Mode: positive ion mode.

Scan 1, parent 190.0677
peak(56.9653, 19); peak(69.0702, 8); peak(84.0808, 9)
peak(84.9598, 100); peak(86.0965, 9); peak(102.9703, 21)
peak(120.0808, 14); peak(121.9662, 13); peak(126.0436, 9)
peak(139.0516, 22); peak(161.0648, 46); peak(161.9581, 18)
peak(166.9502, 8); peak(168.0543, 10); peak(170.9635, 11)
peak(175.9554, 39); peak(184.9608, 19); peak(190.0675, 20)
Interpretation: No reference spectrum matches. No confident formula. It comes off at 108 s.

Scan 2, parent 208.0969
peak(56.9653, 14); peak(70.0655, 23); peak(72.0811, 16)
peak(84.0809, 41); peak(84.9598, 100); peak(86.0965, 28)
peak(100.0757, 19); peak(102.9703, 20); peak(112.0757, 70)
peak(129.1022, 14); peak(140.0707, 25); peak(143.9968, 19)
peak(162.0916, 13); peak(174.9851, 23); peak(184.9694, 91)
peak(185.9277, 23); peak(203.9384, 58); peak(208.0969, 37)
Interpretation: Best ion formula, uncertain: C11H14NO3+. Some main peaks are unassigned, so the spectrum may be mixed. It comes off at 109 s.

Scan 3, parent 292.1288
peak(60.0449, 19) <C2H6NO+>; peak(70.0654, 39) <C4H8N+>; peak(72.0811, 20) <C4H10N+>
peak(84.0444, 21) <C4H6NO+>; peak(84.0809, 19) <C5H10N+>; peak(84.9598, 13)
peak(86.0965, 52) <C5H12N+>; peak(100.0757, 82) <C5H10NO+>; peak(110.0714, 18) <C5H8N3+>
peak(120.0807, 15) <C8H10N+>; peak(130.0650, 13) <C9H8N+>; peak(132.0805, 14) <C9H10N+>
peak(166.0861, 21) <C9H12NO2+>; peak(188.0705, 100) <C11H10NO2+>; peak(205.0972, 42) <C11H13N2O2+ (loss of C3H5NO2)>
peak(232.9285, 22); peak(250.9376, 13); peak(292.1325, 24) <C14H18N3O4+ (precursor)>
Interpretation: [M+H]+ of C14H17N3O4; a weak lead is NC(CO)C(=O)NC(Cc1c[nH]c2ccccc12)C(=O)O or something close to it. Class: Carboxylic acids and derivatives. It comes off at 110 s.
Structure candidates for C14H17N3O4 [M+H]+, most likely first: NC(CO)C(=O)NC(Cc1c[nH]c2ccccc12)C(=O)O, p=70% | something else, p=30%

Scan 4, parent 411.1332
peak(70.0654, 22) <C4H8N+>; peak(84.0808, 14) <C5H10N+>; peak(86.0964, 16) <C5H12N+>
peak(94.0650, 24) <C6H8N+>; peak(108.0441, 38) <C6H6NO+>; peak(124.0394, 15) <C6H6NO2+>
peak(124.0872, 32) <C6H10N3+>; peak(136.0753, 8) <C8H10NO+>; peak(204.0438, 68)
peak(224.0920, 20) <C11H14NO4+>; peak(336.8626, 9); peak(350.8753, 8)
peak(352.8698, 28); peak(354.8750, 37); peak(368.8869, 19)
peak(370.8824, 88); peak(388.8931, 17); peak(411.1340, 100) <C17H23N4O6S+ (precursor)>
Interpretation: C17H23N4O6S+; most likely C17H22N4O6S as [M+H]+. No structure assigned. Class: Benzene and substituted derivatives. It comes off at 110 s.
Structure candidates for C17H22N4O6S [M+H]+, most likely first: Cc1cc(C)nc(NS(=O)(=O)c2ccc(NC3OCC(O)C(O)C3O)cc2)n1 (in silico), p=20% | something else, p=80%

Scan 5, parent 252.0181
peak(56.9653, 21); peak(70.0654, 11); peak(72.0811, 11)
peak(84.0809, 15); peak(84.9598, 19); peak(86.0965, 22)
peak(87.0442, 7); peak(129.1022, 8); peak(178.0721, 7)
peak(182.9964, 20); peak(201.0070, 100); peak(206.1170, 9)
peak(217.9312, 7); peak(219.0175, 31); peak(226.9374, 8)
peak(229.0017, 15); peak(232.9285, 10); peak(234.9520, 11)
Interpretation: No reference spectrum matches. No confident formula. By mass alone: 87.0442 C4H7O2+, 84.0809 C5H10N+, 70.0654 C4H8N+. It comes off at 110 s.

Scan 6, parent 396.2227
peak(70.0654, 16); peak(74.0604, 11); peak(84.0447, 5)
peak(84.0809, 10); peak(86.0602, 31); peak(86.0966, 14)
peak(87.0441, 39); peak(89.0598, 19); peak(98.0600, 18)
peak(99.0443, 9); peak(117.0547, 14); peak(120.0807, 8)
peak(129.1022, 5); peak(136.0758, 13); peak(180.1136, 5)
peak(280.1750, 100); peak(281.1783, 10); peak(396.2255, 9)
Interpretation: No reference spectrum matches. Formula candidates: C17H34NO9+, score 0.81. Assuming C17H34NO9+: fragments: 280.1750 C12H26NO6+, 117.0547 C5H9O3+, 99.0443 C5H7O2+, 89.0598 C4H9O2+, 87.0441 C4H7O2+. It comes off at 110 s.

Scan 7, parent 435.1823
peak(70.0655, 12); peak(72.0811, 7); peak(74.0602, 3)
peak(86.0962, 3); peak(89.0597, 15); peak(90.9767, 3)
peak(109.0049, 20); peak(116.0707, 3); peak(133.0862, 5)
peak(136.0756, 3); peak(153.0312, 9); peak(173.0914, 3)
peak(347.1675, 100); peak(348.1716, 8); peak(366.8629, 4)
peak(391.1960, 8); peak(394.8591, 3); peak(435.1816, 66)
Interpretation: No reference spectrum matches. No confident formula. By mass alone: 89.0597 C4H9O2+, 72.0811 C4H10N+, 70.0655 C4H8N+. It comes off at 110 s.

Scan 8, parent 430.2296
peak(70.0654, 82) <C4H8N+>; peak(72.0811, 17) <C4H10N+>; peak(85.0285, 10) <C4H5O2+>
peak(86.0965, 100) <C5H12N+>; peak(87.0440, 14) <C4H7O2+>; peak(89.0595, 24) <C4H9O2+>
peak(116.0706, 21) <C5H10NO2+>; peak(133.0856, 13); peak(143.1174, 11) <C7H15N2O+>
peak(156.1382, 29) <C9H18NO+>; peak(157.1334, 11) <C8H17N2O+>; peak(169.1335, 29) <C9H17N2O+>
peak(185.1284, 9) <C9H17N2O2+>; peak(197.1284, 29) <C10H17N2O2+>; peak(202.0815, 10) <C7H12N3O4+>
peak(217.1184, 9) <C9H17N2O4+>; peak(229.1552, 26) <C11H21N2O3+>; peak(315.1645, 12)
Interpretation: Best ion formula, uncertain: C18H32N5O7+. A better scan would help confirm this. It comes off at 111 s.

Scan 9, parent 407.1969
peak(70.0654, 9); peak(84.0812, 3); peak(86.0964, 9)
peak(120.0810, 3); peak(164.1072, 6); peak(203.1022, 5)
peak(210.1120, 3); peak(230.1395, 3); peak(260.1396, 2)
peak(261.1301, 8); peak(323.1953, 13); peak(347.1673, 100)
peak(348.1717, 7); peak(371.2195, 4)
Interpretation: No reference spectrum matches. No confident formula. By mass alone: 164.1072 C10H14NO+, 86.0964 C5H12N+, 70.0654 C4H8N+. It comes off at 111 s.

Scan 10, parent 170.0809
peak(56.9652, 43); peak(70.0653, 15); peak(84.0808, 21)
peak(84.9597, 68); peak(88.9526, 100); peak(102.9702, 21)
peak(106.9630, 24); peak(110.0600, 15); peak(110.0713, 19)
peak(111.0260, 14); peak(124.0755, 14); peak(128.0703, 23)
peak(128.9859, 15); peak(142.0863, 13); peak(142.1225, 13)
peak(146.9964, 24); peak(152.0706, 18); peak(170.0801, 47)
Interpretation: Best ion formula, uncertain: C8H12NO3+. It comes off at 112 s.

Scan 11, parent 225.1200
peak(60.0813, 39) <C3H10N+>; peak(70.0653, 36) <C4H8N+>; peak(72.0810, 30) <C4H10N+>
peak(84.0808, 87) <C5H10N+>; peak(84.9597, 31); peak(85.0285, 100) <C4H5O2+>
peak(86.0965, 57) <C5H12N+>; peak(86.9900, 34); peak(107.0855, 38) <C8H11+>
peak(120.0807, 74) <C8H10N+>; peak(123.0916, 29) <C7H11N2+>; peak(139.1230, 32) <C8H15N2+ (loss of CH3NaO3)>
peak(144.1017, 29) <C7H14NO2+ (loss of C2H4NNaO)>; peak(163.1227, 29); peak(166.1229, 38)
peak(184.9691, 73); peak(201.0076, 31); peak(203.0215, 27)
Interpretation: Best ion formula, uncertain: C9H18N2NaO3+. Another ion of the same compound would help confirm this. It comes off at 112 s.

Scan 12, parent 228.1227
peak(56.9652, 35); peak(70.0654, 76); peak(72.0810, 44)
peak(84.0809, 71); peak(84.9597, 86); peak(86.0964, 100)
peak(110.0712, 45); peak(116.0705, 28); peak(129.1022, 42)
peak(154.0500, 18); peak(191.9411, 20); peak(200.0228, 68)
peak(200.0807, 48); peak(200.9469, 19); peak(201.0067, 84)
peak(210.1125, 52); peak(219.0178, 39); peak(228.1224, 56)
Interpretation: C11H18NO4+; most likely C11H17NO4 as [M+H]+. No structure assigned. It comes off at 112 s.

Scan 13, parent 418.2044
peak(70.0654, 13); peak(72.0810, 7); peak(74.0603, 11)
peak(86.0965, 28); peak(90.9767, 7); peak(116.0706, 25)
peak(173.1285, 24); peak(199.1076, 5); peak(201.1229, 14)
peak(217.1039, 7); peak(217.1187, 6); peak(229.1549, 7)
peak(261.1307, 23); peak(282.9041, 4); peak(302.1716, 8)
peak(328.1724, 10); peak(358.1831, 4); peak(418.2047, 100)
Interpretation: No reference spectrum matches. No confident formula. Precursor loses C2H4O2 to 358.1831. By mass alone: 173.1285 C8H17N2O2+, 116.0706 C5H10NO2+, 86.0965 C5H12N+, 74.0603 C3H8NO+, 72.0810 C4H10N+, 70.0654 C4H8N+. It comes off at 113 s.

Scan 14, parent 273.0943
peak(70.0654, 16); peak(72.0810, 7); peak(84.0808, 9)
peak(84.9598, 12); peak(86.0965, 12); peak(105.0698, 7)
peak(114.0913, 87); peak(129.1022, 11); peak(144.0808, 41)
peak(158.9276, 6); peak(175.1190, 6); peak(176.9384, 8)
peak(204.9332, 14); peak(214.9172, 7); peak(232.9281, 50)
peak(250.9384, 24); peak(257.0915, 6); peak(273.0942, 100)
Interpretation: Reads as inorganic or metal-containing ion. A better scan would help confirm this. It comes off at 113 s.

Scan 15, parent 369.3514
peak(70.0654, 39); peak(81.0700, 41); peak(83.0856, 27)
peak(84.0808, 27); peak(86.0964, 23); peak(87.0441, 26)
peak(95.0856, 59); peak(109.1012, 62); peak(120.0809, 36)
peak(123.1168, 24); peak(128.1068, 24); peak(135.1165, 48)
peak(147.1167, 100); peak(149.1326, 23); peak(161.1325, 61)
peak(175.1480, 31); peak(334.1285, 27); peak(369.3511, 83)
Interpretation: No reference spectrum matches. No confident formula. By mass alone: 161.1325 C12H17+, 149.1326 C11H17+, 147.1167 C11H15+, 135.1165 C10H15+, 128.1068 C7H14NO+, 123.1168 C9H15+, 120.0809 C8H10N+, 109.1012 C8H13+, 95.0856 C7H11+, 87.0441 C4H7O2+, 86.0964 C5H12N+, 84.0808 C5H10N+, 83.0856 C6H11+, 81.0700 C6H9+, 70.0654 C4H8N+. It comes off at 114 s.

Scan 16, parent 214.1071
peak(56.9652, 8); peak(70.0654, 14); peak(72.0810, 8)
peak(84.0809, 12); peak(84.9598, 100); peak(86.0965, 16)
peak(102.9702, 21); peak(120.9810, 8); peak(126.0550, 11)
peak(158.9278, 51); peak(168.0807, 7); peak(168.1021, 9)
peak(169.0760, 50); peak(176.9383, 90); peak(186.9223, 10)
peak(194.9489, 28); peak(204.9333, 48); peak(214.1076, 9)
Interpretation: The ion is C10H16NO4+. A better scan would help confirm this. Some main peaks are unassigned, so the spectrum may be mixed. It comes off at 114 s.

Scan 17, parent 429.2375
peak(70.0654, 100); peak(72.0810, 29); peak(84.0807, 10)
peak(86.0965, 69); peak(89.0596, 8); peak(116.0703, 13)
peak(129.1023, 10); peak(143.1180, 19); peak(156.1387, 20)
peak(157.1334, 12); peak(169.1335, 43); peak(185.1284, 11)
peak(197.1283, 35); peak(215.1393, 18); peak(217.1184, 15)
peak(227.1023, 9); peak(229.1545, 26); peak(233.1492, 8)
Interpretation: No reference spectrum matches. Formula candidates: C24H33N2O5+, score 0.74. Assuming C24H33N2O5+: fragment formulas: 233.1492 C10H21N2O4+, 229.1545 C11H21N2O3+, 227.1023 C10H15N2O4+, 217.1184 C9H17N2O4+, 215.1393 C10H19N2O3+, 197.1283 C10H17N2O2+, 185.1284 C9H17N2O2+, 169.1335 C9H17N2O+, 157.1334 C8H17N2O+, 156.1387 C9H18NO+, 143.1180 C7H15N2O+, 129.1023 C6H13N2O+, 116.0703 C5H10NO2+, 86.0965 C5H12N+, 84.0807 C5H10N+, 72.0810 C4H10N+, 70.0654 C4H8N+. It comes off at 114 s.

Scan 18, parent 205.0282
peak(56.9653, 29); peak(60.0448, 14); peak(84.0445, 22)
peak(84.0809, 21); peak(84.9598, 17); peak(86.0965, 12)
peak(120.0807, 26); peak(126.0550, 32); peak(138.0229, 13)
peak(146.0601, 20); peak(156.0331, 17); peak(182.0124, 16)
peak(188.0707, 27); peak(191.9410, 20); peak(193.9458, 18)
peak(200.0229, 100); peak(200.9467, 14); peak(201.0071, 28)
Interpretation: Reads as calcium adduct ion (CaC5H12N3OCl+). It comes off at 115 s.

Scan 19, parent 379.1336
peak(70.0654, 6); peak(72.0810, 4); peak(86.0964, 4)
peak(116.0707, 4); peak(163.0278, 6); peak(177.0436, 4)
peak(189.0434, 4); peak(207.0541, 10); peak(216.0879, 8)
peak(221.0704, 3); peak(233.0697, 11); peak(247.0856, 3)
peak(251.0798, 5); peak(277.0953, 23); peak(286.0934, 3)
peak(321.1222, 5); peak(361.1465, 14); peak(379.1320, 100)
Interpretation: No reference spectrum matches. No confident formula. By mass alone: 116.0707 C5H10NO2+, 86.0964 C5H12N+, 72.0810 C4H10N+, 70.0654 C4H8N+. It comes off at 116 s.

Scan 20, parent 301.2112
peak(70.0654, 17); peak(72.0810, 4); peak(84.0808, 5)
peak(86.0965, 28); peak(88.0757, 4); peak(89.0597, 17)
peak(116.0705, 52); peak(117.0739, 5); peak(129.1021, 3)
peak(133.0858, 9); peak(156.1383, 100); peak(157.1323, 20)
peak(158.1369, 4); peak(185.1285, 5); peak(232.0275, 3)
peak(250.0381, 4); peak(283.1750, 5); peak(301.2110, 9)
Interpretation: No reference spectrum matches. Formula candidates: C15H29N2O4+, score 0.27. By mass alone: 156.1383 C9H18NO+, 116.0705 C5H10NO2+, 89.0597 C4H9O2+, 86.0965 C5H12N+, 84.0808 C5H10N+, 70.0654 C4H8N+. It comes off at 116 s.

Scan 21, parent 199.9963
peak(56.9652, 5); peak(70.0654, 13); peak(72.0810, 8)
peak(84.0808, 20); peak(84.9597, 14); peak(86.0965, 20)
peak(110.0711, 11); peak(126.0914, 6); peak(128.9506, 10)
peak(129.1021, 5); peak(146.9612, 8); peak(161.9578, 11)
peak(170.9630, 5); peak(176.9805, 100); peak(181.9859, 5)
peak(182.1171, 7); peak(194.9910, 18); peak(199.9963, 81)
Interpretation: Reads as inorganic or metal-containing ion. It comes off at 117 s.

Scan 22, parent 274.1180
peak(70.0654, 14) <C4H8N+>; peak(72.0810, 10) <C4H10N+>; peak(84.0809, 20) <C5H10N+>
peak(84.9597, 9); peak(86.0965, 10); peak(114.0913, 49) <C6H12NO+>
peak(118.0861, 7); peak(120.0806, 6) <C8H10N+>; peak(129.1022, 20)
peak(144.0808, 100) <C10H10N+>; peak(156.0807, 6) <C11H10N+>; peak(170.0601, 9) <C11H8NO+>
peak(171.0916, 13) <C11H11N2+>; peak(182.0600, 9) <C12H8NO+ (loss of C2H8N2O2)>; peak(204.9333, 9)
peak(232.9280, 31); peak(250.9385, 18); peak(257.0919, 11) <C14H13N2O3+ (loss of NH3)>
Interpretation: Best ion formula, uncertain: C14H16N3O3+. It comes off at 117 s.

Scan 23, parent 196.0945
peak(70.0654, 50) <C4H8N+>; peak(72.0810, 19) <C4H10N+>; peak(82.0653, 20) <C5H8N+>
peak(84.0809, 100) <C5H10N+>; peak(84.9597, 27); peak(86.0965, 26) <C5H12N+>
peak(89.0597, 83) <C4H9O2+>; peak(111.0442, 19) <C6H7O2+ (loss of C2H8NNaO)>; peak(116.0705, 16) <C5H10NO2+ (loss of C3H5NaO)>
peak(120.0806, 13) <C8H10N+ (loss of H5NaO3)>; peak(129.1022, 29); peak(133.0861, 17)
peak(136.0758, 39) <C8H10NO+ (loss of H5NaO2)>; peak(150.0914, 39); peak(150.1276, 15)
peak(168.1019, 44); peak(177.1020, 17); peak(196.0948, 60) <C8H15NNaO3+ (precursor)>
Interpretation: C8H15NNaO3+; most likely C8H15NO3 as [M+Na]+. No structure assigned. Class: Carboxylic acids and derivatives. Another ion of the same compound would help confirm this. It comes off at 117 s.

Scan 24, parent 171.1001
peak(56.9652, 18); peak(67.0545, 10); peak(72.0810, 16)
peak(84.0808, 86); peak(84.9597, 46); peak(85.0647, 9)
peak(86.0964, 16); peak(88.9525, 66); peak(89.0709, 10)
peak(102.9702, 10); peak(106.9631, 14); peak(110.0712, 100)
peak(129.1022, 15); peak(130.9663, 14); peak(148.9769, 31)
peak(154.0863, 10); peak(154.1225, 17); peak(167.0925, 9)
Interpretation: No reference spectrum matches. No confident formula. By mass alone: 129.1022 C6H13N2O+, 110.0712 C5H8N3+, 85.0647 C5H9O+, 67.0545 C5H7+. It comes off at 117 s.

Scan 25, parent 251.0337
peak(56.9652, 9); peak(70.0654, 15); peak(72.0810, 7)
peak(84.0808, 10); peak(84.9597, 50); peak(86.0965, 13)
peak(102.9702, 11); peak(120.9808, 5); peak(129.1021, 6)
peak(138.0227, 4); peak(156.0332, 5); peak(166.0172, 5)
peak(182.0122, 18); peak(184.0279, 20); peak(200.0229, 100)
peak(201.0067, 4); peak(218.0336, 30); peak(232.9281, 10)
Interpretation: Reads as calcium adduct ion (CaC9H11N2O4+). It comes off at 118 s.

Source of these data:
Organism: Homo sapiens
Mass spectrometer: Q Exactive
Study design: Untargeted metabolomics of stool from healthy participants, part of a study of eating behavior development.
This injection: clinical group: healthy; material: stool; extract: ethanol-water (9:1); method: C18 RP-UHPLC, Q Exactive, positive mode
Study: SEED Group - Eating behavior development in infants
